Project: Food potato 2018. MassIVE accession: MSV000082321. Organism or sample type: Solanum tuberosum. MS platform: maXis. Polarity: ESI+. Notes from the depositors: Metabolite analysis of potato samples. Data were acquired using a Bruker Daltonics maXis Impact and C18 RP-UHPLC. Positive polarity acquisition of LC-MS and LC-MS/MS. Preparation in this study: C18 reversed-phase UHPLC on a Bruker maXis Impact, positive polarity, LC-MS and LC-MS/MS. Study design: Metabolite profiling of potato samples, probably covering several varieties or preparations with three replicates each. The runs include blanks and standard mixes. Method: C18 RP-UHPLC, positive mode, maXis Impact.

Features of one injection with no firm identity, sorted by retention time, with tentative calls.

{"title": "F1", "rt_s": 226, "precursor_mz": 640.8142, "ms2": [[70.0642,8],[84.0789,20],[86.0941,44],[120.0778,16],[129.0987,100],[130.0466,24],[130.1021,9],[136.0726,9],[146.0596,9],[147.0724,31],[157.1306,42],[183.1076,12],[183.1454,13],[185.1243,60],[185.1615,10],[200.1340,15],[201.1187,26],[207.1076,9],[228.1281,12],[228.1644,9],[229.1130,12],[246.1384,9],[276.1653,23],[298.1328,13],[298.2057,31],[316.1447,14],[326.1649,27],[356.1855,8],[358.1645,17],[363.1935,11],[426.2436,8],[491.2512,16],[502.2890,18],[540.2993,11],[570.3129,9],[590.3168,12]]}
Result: Fragments with one fitting formula: 84.0789 C5H10N+, 70.0642 C4H8N+. No formula scored well. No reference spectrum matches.

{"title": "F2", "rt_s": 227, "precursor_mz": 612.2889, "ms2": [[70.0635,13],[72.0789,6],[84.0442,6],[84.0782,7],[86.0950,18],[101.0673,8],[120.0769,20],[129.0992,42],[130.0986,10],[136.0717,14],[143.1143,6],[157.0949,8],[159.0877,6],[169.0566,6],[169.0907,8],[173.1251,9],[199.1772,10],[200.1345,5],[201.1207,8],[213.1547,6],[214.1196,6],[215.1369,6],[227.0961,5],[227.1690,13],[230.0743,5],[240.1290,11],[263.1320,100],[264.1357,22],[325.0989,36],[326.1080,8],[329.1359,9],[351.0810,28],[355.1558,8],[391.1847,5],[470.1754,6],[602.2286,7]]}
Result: Fragments with one fitting formula: 86.0950 C5H12N+, 84.0442 C4H6NO+, 72.0789 C4H10N+, 70.0635 C4H8N+. No formula scored well. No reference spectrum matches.

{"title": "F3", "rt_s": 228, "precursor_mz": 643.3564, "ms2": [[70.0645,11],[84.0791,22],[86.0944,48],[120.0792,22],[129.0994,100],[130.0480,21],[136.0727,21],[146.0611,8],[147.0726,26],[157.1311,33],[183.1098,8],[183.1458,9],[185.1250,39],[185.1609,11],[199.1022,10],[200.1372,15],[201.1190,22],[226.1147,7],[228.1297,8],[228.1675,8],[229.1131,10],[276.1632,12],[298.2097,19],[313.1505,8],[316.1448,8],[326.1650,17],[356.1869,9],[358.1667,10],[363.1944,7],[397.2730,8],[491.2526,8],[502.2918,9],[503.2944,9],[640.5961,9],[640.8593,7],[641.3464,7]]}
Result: Fragments with one fitting formula: 84.0791 C5H10N+, 70.0645 C4H8N+. No formula scored well. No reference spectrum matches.

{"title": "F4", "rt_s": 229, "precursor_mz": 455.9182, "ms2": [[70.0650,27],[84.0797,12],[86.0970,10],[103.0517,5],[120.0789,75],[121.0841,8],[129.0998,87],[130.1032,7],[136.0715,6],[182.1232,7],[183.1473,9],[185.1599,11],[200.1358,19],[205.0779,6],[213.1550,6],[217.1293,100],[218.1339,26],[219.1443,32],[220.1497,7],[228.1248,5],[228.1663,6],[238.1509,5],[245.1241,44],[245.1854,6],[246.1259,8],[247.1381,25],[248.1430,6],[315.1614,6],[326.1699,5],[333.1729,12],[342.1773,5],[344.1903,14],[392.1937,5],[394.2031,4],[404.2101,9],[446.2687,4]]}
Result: Fragments with one fitting formula: 86.0970 C5H12N+, 84.0797 C5H10N+, 70.0650 C4H8N+. No formula scored well. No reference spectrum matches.

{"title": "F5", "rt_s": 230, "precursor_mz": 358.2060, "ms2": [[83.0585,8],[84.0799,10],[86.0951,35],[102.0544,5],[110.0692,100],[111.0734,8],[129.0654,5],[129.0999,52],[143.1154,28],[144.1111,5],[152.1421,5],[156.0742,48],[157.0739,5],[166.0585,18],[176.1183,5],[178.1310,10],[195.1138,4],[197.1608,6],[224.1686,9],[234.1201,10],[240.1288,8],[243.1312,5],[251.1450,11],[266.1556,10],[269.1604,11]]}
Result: Fragments with one fitting formula: 102.0544 C4H8NO2+, 86.0951 C5H12N+, 84.0799 C5H10N+. No formula scored well. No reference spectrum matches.

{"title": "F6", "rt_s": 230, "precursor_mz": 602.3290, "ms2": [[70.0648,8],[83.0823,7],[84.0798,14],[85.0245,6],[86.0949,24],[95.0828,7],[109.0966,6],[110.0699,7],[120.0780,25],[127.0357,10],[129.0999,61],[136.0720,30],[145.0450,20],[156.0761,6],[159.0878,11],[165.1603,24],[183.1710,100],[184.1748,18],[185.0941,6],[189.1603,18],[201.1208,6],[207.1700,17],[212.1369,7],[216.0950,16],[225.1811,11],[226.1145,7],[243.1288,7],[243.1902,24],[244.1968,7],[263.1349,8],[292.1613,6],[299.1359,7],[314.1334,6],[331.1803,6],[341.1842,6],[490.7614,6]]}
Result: Fragments with one fitting formula: 86.0949 C5H12N+, 84.0798 C5H10N+, 70.0648 C4H8N+. No formula scored well. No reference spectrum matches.

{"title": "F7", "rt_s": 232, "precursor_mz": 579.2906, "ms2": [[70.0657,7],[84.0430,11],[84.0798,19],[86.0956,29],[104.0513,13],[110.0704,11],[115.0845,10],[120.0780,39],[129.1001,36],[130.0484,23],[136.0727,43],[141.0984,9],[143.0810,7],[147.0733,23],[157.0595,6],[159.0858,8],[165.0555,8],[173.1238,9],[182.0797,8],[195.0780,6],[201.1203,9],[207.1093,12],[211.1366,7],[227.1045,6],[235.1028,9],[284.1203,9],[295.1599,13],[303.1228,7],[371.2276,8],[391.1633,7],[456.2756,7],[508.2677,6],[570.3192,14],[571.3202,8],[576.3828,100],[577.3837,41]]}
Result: Fragments with one fitting formula: 115.0845 C5H11N2O+, 86.0956 C5H12N+, 84.0798 C5H10N+, 70.0657 C4H8N+. No formula scored well. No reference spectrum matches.

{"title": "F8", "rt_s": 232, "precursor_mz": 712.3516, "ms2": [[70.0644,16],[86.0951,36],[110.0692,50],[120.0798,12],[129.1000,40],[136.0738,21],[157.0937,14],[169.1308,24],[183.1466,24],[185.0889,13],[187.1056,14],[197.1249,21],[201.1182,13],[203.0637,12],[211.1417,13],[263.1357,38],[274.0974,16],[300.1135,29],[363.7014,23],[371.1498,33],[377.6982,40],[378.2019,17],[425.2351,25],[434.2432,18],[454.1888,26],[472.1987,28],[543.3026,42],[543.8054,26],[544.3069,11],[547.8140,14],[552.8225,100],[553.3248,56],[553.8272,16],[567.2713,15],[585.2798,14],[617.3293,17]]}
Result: Fragments with one fitting formula: 86.0951 C5H12N+, 70.0644 C4H8N+. No formula scored well. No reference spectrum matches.

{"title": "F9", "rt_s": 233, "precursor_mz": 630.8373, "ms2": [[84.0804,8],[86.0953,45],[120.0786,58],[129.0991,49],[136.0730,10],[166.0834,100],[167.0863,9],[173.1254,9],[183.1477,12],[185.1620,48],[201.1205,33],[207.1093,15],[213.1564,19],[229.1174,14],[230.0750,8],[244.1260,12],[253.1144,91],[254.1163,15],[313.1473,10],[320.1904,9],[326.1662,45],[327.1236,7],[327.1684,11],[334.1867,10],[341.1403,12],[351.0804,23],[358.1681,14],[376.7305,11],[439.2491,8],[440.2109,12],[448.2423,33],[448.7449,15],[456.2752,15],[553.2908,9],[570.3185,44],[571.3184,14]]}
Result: Fragments with one fitting formula: 86.0953 C5H12N+, 84.0804 C5H10N+. No formula scored well. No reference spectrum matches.

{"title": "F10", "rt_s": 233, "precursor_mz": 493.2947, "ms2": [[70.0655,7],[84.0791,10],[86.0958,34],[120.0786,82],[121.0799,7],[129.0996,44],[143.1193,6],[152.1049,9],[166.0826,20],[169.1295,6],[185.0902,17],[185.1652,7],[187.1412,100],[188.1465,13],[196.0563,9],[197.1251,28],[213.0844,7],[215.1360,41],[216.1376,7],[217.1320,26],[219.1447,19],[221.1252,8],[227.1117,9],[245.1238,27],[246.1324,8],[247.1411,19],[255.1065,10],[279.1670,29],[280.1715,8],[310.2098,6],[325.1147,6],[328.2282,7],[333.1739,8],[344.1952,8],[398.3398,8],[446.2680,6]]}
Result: Fragments with one fitting formula: 86.0958 C5H12N+, 84.0791 C5H10N+, 70.0655 C4H8N+. No formula scored well. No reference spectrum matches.

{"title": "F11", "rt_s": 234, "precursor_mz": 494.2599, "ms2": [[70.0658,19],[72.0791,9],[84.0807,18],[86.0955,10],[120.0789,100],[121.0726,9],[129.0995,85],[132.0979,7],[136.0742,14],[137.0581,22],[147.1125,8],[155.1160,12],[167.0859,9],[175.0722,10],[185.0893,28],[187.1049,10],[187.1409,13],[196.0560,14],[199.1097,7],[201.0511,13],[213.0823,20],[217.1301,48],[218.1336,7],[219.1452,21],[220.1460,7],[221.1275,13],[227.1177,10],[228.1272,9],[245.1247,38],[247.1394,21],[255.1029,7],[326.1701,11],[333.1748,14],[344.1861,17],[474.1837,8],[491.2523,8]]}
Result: Tentative composition C23H36N5O7+. The call may need more than this one scan.
Peak formulas, by exact mass: m/z 70.0658 C4H8N+; m/z 72.0791 C4H10N+; m/z 84.0807 C5H10N+; m/z 86.0955 C5H12N+; m/z 136.0742 C8H10NO+; m/z 137.0581 C8H9O2+; m/z 147.1125 C6H15N2O2+; m/z 167.0859 C13H11+; m/z 175.0722 C6H11N2O4+; m/z 196.0560 C4H10N3O6+; m/z 199.1097 C14H15O+; m/z 201.0511 C7H9N2O5+; m/z 213.0823 C4H13N4O6+; m/z 219.1452 C8H19N4O3+; m/z 221.1275 C12H17N2O2+; m/z 227.1177 C14H15N2O+; m/z 228.1272 C5H18N5O5+; m/z 245.1247 C9H17N4O4+; m/z 247.1394 C9H19N4O4+; m/z 326.1701 C15H24N3O5+; m/z 333.1748 C13H25N4O6+

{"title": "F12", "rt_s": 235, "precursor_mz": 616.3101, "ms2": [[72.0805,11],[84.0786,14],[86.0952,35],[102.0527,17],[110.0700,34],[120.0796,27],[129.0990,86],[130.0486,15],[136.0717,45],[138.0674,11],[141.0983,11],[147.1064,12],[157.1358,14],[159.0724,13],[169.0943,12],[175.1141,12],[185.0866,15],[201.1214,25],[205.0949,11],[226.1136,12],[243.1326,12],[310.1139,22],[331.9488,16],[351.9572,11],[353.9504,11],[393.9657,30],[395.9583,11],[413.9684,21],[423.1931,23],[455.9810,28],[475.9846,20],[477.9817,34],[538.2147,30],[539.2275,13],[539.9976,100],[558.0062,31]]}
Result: Fragments with one fitting formula: 86.0952 C5H12N+, 72.0805 C4H10N+. No formula scored well. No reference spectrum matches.

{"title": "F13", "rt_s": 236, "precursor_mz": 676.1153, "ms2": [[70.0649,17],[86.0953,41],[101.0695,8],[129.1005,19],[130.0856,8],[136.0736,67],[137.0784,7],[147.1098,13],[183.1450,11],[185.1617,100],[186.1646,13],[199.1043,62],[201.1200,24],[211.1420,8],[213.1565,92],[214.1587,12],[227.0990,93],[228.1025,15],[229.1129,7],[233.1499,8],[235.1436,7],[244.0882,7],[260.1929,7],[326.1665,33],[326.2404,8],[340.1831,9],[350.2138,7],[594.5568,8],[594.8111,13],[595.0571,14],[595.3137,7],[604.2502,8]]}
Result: Fragments with one fitting formula: 101.0695 C4H9N2O+, 86.0953 C5H12N+, 70.0649 C4H8N+. No formula scored well. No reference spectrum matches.

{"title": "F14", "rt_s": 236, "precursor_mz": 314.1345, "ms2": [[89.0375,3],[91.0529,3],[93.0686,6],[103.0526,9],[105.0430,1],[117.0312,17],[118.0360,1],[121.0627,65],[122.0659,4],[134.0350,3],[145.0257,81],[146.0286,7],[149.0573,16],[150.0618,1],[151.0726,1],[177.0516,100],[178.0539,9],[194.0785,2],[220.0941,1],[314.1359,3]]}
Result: Tentative composition C18H20NO4+. A better scan would help confirm this. Some main peaks are unassigned, so the spectrum may be mixed.

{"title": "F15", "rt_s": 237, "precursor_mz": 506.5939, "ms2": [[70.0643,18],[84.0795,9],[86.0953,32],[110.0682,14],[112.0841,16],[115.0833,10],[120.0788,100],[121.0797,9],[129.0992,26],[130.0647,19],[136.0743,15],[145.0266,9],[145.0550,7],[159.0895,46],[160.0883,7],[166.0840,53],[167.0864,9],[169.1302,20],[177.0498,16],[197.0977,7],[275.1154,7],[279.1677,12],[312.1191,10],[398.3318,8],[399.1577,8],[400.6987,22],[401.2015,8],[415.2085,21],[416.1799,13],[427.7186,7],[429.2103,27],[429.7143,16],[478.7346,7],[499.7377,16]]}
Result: Fragments with one fitting formula: 130.0647 C9H8N+, 86.0953 C5H12N+, 84.0795 C5H10N+, 70.0643 C4H8N+. No formula scored well. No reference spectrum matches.

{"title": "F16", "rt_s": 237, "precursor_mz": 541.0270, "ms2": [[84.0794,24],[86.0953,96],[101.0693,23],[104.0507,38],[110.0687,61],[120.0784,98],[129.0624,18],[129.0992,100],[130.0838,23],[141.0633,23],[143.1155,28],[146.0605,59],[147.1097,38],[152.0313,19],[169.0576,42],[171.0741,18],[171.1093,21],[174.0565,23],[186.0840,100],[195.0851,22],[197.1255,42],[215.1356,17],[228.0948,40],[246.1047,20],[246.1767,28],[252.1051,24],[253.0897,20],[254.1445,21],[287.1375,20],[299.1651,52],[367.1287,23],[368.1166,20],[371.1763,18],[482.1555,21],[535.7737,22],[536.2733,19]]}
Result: Fragments with one fitting formula: 101.0693 C4H9N2O+, 86.0953 C5H12N+, 84.0794 C5H10N+. No formula scored well. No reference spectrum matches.
